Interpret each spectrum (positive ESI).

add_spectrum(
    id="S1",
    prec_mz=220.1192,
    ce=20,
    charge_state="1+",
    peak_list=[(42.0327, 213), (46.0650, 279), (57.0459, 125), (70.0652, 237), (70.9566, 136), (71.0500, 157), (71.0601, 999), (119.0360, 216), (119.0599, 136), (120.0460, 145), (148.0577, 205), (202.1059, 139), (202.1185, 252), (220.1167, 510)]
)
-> [M+H]+ of C8H15N3O4; best candidate, uncertain: Acetylcitrulline, CC(=O)NC(CCCNC(N)=O)C(=O)O. What was isolated is the M+2 isotope of that ion. Retention 182 s.

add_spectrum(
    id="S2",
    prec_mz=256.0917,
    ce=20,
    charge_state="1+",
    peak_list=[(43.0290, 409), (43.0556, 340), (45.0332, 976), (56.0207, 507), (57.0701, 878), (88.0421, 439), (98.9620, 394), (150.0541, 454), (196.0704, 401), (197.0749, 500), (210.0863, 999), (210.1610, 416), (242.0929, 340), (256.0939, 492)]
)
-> Tentative composition C10H14N3O5+. Retention 182 s.
Peak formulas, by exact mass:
45.0332 = C2H5O+
57.0701 = C4H9+
150.0541 = C8H8NO2+
196.0704 = C8H10N3O3+
210.0863 = C9H12N3O3+
256.0939 = precursor

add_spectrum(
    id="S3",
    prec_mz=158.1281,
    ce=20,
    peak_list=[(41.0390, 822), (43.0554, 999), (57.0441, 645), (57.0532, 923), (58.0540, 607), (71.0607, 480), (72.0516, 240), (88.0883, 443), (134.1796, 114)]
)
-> Composition C7H16N3O+; not identified further. This scan alone may not settle the call. Retention 182 s.

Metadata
Species: Homo sapiens
Mass spectrometer: Bruker TIMS tof MS
Sample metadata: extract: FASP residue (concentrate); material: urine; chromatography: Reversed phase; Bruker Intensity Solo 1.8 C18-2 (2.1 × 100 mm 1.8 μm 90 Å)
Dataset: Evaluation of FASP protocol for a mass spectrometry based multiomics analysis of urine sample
